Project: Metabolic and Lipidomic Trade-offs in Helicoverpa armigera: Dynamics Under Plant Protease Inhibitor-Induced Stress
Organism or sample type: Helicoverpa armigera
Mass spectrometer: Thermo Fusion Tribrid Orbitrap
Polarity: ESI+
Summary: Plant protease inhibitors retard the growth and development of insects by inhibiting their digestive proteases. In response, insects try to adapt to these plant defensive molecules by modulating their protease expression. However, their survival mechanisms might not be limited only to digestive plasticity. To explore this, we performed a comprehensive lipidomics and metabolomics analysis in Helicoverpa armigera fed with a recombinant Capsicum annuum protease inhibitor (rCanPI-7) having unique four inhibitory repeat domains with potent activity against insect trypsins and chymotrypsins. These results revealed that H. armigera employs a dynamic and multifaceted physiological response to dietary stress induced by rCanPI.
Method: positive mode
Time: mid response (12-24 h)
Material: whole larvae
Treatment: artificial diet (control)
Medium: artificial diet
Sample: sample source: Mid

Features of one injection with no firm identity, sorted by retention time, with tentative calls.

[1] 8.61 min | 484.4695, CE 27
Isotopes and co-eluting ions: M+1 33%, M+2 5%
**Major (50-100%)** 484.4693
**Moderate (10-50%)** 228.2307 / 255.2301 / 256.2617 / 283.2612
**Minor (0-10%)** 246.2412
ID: Tentative composition C30H62NO3+. Class: Fatty Acyls. (p = 0.84).
Peak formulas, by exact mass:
- 484.4693 precursor
- 283.2612 C18H35O2+
- 256.2617 C16H34NO+
- 255.2301 C16H31O2+
- 246.2412 C14H32NO2+
- 228.2307 C14H30NO+
Possible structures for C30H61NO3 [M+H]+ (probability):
- CCCCCCCCCCCCCCCC(=O)OCCN(CCO)CCCCCCCCCC (in silico), p=10%
- none of these, p=90%

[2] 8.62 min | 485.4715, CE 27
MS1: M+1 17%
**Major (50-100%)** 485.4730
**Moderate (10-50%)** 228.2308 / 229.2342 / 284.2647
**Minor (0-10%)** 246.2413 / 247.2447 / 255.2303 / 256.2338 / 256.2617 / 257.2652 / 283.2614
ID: Tentative composition C30H62NO3+. The selected precursor is its M+1 isotope peak.

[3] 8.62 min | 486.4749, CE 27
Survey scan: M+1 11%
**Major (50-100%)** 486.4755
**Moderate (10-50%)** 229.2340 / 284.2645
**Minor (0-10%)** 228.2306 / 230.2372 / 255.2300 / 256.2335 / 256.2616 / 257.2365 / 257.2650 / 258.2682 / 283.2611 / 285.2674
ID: Tentative composition C30H62NO3+. The selected precursor is its M+2 isotope peak.

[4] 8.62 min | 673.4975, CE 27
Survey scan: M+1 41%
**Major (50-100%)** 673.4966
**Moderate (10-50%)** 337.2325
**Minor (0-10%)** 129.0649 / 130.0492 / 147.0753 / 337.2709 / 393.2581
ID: Ion C39H70NaO7+, likely [M+Na]+ of C39H70O7; structure open. (p = 0.77)

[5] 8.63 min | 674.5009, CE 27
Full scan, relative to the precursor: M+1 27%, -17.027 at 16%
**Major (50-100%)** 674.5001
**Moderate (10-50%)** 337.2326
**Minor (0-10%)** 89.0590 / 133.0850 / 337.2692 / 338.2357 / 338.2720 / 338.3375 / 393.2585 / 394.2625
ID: Tentative composition C39H70NaO7+.

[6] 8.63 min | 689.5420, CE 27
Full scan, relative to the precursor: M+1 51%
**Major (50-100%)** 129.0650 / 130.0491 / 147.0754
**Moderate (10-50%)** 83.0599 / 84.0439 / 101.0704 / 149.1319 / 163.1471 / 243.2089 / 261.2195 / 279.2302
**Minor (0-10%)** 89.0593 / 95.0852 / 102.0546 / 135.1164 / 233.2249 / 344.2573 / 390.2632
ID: Ion C41H73N2O6+, likely [M+H]+ of C41H72N2O6; structure open. Class: Carboxylic acids and derivatives. (p = 0.88).
Peak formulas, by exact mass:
- 390.2632 C23H36NO4+
- 344.2573 C22H34NO2+
- 279.2302 C18H31O2+
- 261.2195 C18H29O+
- 243.2089 C18H27+
- 233.2249 C17H29+
- 163.1471 C12H19+
- 149.1319 C11H17+
- 147.0754 C5H11N2O3+
- 135.1164 C10H15+
- 130.0491 C5H8NO3+
- 129.0650 C5H9N2O2+
- 102.0546 C4H8NO2+
- 101.0704 C4H9N2O+
- 95.0852 C7H11+
- 84.0439 C4H6NO+
- 83.0599 C4H7N2+
Possible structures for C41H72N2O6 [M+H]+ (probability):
- CCCCCCCCC=CCCCCCCCC(=O)OC(C)CCCC=CCC=CCCCCCCCC(=O)NC(CCC(N)=O)C(=O)O (in silico), p=7%
- CCCCCC=CCC=CC(CCCCCCC(=O)NC(CCC(N)=O)C(=O)O)OC(=O)CCCCCCCC=CCCCCCCCC (in silico), p=5%
- none of these, p=88%

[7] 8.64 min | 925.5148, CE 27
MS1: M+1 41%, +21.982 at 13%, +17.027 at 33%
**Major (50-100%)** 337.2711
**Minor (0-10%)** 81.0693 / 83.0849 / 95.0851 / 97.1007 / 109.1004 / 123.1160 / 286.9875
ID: Likely DLCL 36:4, CCCCCC=CC=CCCCCCCCCC(=O)OCC(O)COP(=O)(O)OCC(O)COP(=O)(O)OCC(O)COC(=O)CCCCCCCCC=CC=CCCCCC or a close isomer (C45H82O15P2, [M+H]+). Class: Glycerophospholipids. (p = 0.74).
Peak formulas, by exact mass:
- 337.2711 C21H37O3+
- 95.0851 C7H11+
Possible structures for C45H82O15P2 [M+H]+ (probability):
- DLCL 36:4, CCCCCC=CC=CCCCCCCCCC(=O)OCC(O)COP(=O)(O)OCC(O)COP(=O)(O)OCC(O)COC(=O)CCCCCCCCC=CC=CCCCCC, p=39%
- none of these, p=61%

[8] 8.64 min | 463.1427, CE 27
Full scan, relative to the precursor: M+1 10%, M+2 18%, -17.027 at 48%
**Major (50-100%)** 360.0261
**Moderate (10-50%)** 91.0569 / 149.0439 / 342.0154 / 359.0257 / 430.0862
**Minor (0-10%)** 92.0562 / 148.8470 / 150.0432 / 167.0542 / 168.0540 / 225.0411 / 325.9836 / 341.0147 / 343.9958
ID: Likely siloxane background ion. This scan alone may not settle the call. (p = 0.93)

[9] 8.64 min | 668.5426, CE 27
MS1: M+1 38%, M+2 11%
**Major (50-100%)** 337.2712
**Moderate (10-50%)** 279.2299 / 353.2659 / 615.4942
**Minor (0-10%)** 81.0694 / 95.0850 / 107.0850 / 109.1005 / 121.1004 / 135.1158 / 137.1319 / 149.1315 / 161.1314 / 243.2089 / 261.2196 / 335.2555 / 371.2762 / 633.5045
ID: Tentative composition C39H74NO7+.
Peak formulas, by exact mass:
- 633.5045 C39H69O6+ (H2O + NH3 lost)
- 615.4942 C39H67O5+ (2 H2O + NH3 lost)
- 371.2762 C21H39O5+
- 353.2659 C21H37O4+
- 337.2712 C21H37O3+
- 335.2555 C21H35O3+
- 279.2299 C18H31O2+
- 261.2196 C18H29O+
- 161.1314 C12H17+
- 149.1315 C11H17+
- 135.1158 C10H15+
- 121.1004 C9H13+
- 109.1005 C8H13+
- 95.0850 C7H11+
- 81.0694 C6H9+

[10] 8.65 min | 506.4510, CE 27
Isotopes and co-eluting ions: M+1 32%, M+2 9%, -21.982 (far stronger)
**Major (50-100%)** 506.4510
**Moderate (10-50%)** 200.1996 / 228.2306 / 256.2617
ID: Tentative composition C30H61NNaO3+. Another ion of the same compound would help confirm this. (p = 0.82).
Peak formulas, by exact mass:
- 506.4510 precursor
- 256.2617 C16H34NO+
- 228.2306 C14H30NO+
- 200.1996 C12H26NO+

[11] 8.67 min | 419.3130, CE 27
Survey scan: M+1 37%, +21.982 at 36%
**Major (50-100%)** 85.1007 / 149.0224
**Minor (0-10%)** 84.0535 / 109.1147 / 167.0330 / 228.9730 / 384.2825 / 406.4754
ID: Tentatively Diisononyl phthalate, CC(C)CCCCCCOC(=O)c1ccccc1C(=O)OCCCCCCC(C)C or a related isomer (C26H42O4, [M+H]+). Class: Benzene and substituted derivatives. (p = 0.52).
Peak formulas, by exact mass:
- 167.0330 C8H7O4+
- 149.0224 C8H5O3+
- 85.1007 C6H13+
Possible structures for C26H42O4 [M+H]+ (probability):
- Diisononyl phthalate, CC(C)CCCCCCOC(=O)c1ccccc1C(=O)OCCCCCCC(C)C, p=52%
- Bis(3,5,5-trimethylhexyl) phthalate, CC(CCOC(=O)c1ccccc1C(=O)OCCC(C)CC(C)(C)C)CC(C)(C)C, p=6%
- Dinonyl phthalate, CCCCCCCCCOC(=O)c1ccccc1C(=O)OCCCCCCCCC, p=5%
- none of these, p=37%

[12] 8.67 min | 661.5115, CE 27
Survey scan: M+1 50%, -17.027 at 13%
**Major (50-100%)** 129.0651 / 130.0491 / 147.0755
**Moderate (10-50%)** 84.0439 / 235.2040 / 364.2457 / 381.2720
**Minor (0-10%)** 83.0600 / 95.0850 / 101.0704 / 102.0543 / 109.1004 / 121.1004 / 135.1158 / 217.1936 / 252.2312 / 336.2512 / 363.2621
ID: Ion C39H69N2O6+, likely [M+H]+ of C39H68N2O6; structure open. (p = 0.90).
Peak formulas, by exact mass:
- 381.2720 C21H37N2O4+
- 364.2457 C21H34NO4+
- 252.2312 C16H30NO+
- 235.2040 C16H27O+
- 217.1936 C16H25+
- 147.0755 C5H11N2O3+
- 135.1158 C10H15+
- 130.0491 C5H8NO3+
- 129.0651 C5H9N2O2+
- 109.1004 C8H13+
- 102.0543 C4H8NO2+
- 101.0704 C4H9N2O+
- 84.0439 C4H6NO+
- 83.0600 C4H7N2+
Possible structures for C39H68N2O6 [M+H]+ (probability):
- CCCCCC=CCC=CCCCCCCCC(=O)OC(C=CCCCCCC)CCCCCCC(=O)NC(CCC(N)=O)C(=O)O (in silico), p=9%
- CCCCCC=CCC=CC(CCCCCCC(=O)NC(CCC(N)=O)C(=O)O)OC(=O)CCCCCCCC=CCCCCCC (in silico), p=6%
- none of these, p=85%

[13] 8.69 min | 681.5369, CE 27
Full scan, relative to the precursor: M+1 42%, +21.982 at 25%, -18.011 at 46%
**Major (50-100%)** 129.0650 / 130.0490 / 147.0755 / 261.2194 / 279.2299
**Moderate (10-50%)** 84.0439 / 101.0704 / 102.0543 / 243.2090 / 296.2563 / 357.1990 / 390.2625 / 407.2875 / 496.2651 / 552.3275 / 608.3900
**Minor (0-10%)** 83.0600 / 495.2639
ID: Tentative composition C39H73N2O7+. Class: Carboxylic acids and derivatives. (p = 0.65).
Peak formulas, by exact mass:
- 407.2875 C23H39N2O4+
- 357.1990 C17H29N2O6+
- 296.2563 C18H34NO2+
- 279.2299 C18H31O2+
- 261.2194 C18H29O+
- 243.2090 C18H27+
- 147.0755 C5H11N2O3+
- 130.0490 C5H8NO3+
- 129.0650 C5H9N2O2+
- 102.0543 C4H8NO2+
- 101.0704 C4H9N2O+
- 84.0439 C4H6NO+
- 83.0600 C4H7N2+

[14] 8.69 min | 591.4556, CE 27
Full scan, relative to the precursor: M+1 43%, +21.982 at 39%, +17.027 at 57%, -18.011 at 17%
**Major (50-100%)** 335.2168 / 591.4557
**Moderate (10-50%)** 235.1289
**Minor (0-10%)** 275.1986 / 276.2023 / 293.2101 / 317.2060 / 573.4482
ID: Ion C34H64NaO6+, likely [M+Na]+ of C34H64O6; structure open. Class: Fatty Acyls. Another ion of the same compound would help confirm this. (p = 0.85).
Peak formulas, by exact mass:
- 591.4557 precursor
- 335.2168 C18H32NaO4+

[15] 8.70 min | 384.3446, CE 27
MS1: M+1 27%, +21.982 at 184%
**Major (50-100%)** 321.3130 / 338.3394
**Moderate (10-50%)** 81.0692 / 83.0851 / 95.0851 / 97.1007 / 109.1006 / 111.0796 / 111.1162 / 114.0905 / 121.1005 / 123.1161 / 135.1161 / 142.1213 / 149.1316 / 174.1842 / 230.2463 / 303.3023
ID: Ion C23H46NO3+, likely [M+H]+ of C23H45NO3; structure open. (p = 0.82).
Peak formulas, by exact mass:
- 338.3394 C22H44NO+ (CH2O2 lost)
- 321.3130 C22H41O+ (CH5NO2 lost)
- 303.3023 C22H39+ (CH7NO3 lost)
- 230.2463 C14H32NO+ (C9H14O2 lost)
- 174.1842 C10H24NO+
- 149.1316 C11H17+
- 142.1213 C8H16NO+
- 135.1161 C10H15+
- 123.1161 C9H15+
- 121.1005 C9H13+
- 114.0905 C6H12NO+
- 111.1162 C8H15+
- 111.0796 C7H11O+
- 109.1006 C8H13+
- 97.1007 C7H13+
- 95.0851 C7H11+
- 83.0851 C6H11+
- 81.0692 C6H9+
Possible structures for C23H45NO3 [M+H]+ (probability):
- 23-amino-23-oxotricosanoic acid, NC(=O)CCCCCCCCCCCCCCCCCCCCCC(=O)O, p=30%
- none of these, p=70%

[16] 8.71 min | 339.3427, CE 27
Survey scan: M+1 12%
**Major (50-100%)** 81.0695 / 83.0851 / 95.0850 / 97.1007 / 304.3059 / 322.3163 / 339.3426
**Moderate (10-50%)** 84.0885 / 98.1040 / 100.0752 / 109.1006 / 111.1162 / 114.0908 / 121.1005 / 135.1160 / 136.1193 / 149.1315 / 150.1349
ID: A weak lead: FA 22:1 amide, C22H43NO, [M+H]+. The selected precursor is its M+1 isotope peak. (p = 0.91)

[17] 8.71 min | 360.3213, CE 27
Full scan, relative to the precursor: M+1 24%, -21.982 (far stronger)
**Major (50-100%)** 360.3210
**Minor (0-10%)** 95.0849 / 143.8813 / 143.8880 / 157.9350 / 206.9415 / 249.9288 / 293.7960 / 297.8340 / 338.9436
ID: Composition C22H43NNaO+; not identified further. Another ion of the same compound would help confirm this.

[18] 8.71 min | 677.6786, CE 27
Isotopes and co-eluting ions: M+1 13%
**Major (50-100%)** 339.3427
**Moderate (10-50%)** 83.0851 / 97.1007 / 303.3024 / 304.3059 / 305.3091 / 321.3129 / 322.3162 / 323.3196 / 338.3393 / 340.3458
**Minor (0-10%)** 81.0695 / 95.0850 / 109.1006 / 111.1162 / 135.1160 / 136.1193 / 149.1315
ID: Tentative composition C44H87N2O2+. The selected precursor is its M+2 isotope peak. (p = 0.67)

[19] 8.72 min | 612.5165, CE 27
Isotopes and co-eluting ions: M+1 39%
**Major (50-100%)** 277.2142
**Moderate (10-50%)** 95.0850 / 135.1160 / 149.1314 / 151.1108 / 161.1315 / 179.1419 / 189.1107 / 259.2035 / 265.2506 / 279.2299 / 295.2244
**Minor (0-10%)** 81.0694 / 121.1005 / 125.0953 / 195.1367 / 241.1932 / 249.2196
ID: Ion C36H70NO6+, likely [M+NH4]+ of C36H66O6; structure open. (p = 0.89).
Peak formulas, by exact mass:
- 295.2244 C18H31O3+
- 279.2299 C18H31O2+
- 277.2142 C18H29O2+
- 265.2506 C18H33O+
- 259.2035 C18H27O+
- 249.2196 C17H29O+
- 241.1932 C18H25+
- 195.1367 C12H19O2+
- 189.1107 C9H17O4+
- 179.1419 C12H19O+
- 161.1315 C12H17+
- 151.1108 C10H15O+
- 149.1314 C11H17+
- 135.1160 C10H15+
- 125.0953 C8H13O+
- 121.1005 C9H13+
- 95.0850 C7H11+
- 81.0694 C6H9+

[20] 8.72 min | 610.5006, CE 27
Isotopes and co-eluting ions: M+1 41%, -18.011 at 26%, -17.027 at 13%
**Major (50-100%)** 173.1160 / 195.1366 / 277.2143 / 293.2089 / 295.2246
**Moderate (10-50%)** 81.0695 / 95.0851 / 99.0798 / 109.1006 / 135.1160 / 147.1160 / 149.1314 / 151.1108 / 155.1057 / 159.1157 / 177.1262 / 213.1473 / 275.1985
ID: Ion C36H68NO6+, likely [M+NH4]+ of C36H64O6; structure open. This scan alone may not settle the call. (p = 0.91).
Peak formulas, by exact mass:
- 295.2246 C18H31O3+
- 293.2089 C18H29O3+
- 277.2143 C18H29O2+
- 275.1985 C18H27O2+
- 213.1473 C12H21O3+
- 195.1366 C12H19O2+
- 177.1262 C12H17O+
- 173.1160 C9H17O3+
- 159.1157 C12H15+
- 155.1057 C9H15O2+
- 151.1108 C10H15O+
- 149.1314 C11H17+
- 147.1160 C11H15+
- 135.1160 C10H15+
- 109.1006 C8H13+
- 99.0798 C6H11O+
- 95.0851 C7H11+
- 81.0695 C6H9+

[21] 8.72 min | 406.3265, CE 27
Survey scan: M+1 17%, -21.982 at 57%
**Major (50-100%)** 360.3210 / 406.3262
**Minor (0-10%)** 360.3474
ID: Tentative composition C23H45NNaO3+. This scan alone may not settle the call. (p = 0.70).
Peak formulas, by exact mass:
- 406.3262 precursor
- 360.3210 C22H43NNaO+ (CH2O2 lost)
Possible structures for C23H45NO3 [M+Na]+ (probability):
- Serinolamide A, CCCCCCCCCCCCCC=CCCC(=O)N(C)C(CO)COC, p=11%
- none of these, p=89%

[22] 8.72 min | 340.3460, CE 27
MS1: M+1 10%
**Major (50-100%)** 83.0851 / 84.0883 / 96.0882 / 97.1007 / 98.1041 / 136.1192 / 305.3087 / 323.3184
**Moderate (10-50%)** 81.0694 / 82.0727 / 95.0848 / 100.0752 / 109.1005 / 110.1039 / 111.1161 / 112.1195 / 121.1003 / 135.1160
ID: A weak lead: FA 22:1 amide, C22H43NO, [M+H]+. The selected precursor is its M+2 isotope peak. (p = 0.69)

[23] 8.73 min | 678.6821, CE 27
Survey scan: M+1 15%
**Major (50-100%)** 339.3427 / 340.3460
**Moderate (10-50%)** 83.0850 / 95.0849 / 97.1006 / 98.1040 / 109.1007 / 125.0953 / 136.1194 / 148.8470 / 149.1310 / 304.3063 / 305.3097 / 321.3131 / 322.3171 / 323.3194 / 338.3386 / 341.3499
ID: Low-mass fragments fit 97.1006 C7H13+, 83.0850 C6H11+.

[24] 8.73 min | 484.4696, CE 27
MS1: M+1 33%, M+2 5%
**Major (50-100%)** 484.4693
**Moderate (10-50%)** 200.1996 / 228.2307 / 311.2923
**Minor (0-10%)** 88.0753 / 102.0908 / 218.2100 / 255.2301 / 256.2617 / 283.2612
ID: Tentative composition C30H62NO3+. This scan alone may not settle the call. (p = 0.82).
Peak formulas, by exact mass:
- 484.4693 precursor
- 311.2923 C20H39O2+ (C10H23NO lost)
- 283.2612 C18H35O2+
- 256.2617 C16H34NO+
- 255.2301 C16H31O2+
- 228.2307 C14H30NO+
- 200.1996 C12H26NO+

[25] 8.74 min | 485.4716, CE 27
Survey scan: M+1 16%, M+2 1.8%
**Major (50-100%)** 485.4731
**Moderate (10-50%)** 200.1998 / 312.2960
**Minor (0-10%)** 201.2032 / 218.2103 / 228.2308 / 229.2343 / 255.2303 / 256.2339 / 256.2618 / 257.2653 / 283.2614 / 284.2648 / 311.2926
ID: Tentative composition C30H62NO3+. The selected precursor is its M+1 isotope peak.
